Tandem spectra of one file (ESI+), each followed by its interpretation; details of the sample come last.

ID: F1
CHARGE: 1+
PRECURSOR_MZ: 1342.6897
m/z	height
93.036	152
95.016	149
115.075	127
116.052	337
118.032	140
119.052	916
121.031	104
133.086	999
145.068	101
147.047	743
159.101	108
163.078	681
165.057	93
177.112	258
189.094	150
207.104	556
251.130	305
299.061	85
Low-mass fragments fit 159.101 C8H15O3+, 115.075 C6H11O2+. No confident formula. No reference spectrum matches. Retention 9.1 min.

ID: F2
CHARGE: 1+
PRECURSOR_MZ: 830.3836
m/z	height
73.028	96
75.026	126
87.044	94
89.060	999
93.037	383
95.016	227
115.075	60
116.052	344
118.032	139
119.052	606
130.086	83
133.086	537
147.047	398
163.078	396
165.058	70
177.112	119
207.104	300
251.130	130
Low-mass fragments fit 130.086 C6H12NO2+, 115.075 C6H11O2+, 89.060 C4H9O2+, 87.044 C4H7O2+, 73.028 C3H5O2+. Possible markers: 89.060 (polyethylene glycol unit). No confident formula. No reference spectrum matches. Retention 9.1 min.

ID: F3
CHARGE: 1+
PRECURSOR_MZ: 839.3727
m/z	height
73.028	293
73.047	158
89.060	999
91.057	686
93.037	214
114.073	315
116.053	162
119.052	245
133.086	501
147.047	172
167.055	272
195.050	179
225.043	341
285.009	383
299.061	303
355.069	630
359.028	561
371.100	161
Low-mass fragments fit 89.060 C4H9O2+, 73.028 C3H5O2+. Possible markers: 89.060 (polyethylene glycol unit). No confident formula. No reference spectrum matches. Retention 9.2 min.

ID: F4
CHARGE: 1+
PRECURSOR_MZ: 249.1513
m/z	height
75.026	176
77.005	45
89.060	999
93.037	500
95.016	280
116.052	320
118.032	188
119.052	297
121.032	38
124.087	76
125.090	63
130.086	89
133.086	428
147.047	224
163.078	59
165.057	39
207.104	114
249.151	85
Losses from the precursor: C3H6 to 207.104. Candidate ion formulas, none certain: C12H25O3S+ (score 0.64, explains 75%). The first would be C12H24O3S as [M+H]+. Assuming C12H25O3S+: main product ions: 207.104 C9H19O3S+, 163.078 C7H15O2S+, 147.047 C6H11O2S+, 119.052 C5H11OS+, 95.016 C2H7O2S+, 93.037 C3H9OS+, 77.005 C2H5OS+, 75.026 C3H7S+. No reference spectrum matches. Retention 9.2 min.

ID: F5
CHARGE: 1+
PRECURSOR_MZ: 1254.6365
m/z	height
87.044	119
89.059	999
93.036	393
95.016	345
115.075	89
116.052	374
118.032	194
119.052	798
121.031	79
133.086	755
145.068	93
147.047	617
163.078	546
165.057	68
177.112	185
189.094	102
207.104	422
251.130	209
Low-mass fragments fit 115.075 C6H11O2+, 89.059 C4H9O2+, 87.044 C4H7O2+. Possible markers: 89.059 (polyethylene glycol unit). No confident formula. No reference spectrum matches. Retention 9.2 min.

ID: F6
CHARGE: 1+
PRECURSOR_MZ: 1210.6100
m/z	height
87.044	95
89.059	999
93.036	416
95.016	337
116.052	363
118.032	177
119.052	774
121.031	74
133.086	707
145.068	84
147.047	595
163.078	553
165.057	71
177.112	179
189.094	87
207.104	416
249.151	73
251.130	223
Low-mass fragments fit 89.059 C4H9O2+, 87.044 C4H7O2+. Possible markers: 89.059 (polyethylene glycol unit). No confident formula. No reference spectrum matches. Retention 9.2 min.

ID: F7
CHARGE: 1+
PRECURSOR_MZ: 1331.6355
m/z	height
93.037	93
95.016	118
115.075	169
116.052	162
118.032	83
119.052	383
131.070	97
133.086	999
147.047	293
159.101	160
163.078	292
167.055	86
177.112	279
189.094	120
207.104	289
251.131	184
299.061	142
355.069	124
Low-mass fragments fit 159.101 C8H15O3+, 131.070 C6H11O3+, 115.075 C6H11O2+. No confident formula. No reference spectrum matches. Retention 9.2 min.

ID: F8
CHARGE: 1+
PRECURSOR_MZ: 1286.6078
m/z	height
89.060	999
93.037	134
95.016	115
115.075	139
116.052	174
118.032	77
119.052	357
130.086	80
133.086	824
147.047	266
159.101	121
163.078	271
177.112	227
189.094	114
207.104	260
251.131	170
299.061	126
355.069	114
Low-mass fragments fit 159.101 C8H15O3+, 130.086 C6H12NO2+, 115.075 C6H11O2+, 89.060 C4H9O2+. Possible markers: 89.060 (polyethylene glycol unit). No confident formula. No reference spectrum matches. Retention 9.3 min.

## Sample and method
Source given for the study: built environment
Acquired on: Q Exactive
Preparation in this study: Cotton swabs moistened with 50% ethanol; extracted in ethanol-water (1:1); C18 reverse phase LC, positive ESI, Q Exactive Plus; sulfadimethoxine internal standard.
This injection: material: metal surface swab; setting: research building; extract: 50% ethanol; surface location: building_door_handle; method: C18 positive ESI Q Exactive Plus
Dataset: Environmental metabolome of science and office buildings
Keywords: built environment
Repository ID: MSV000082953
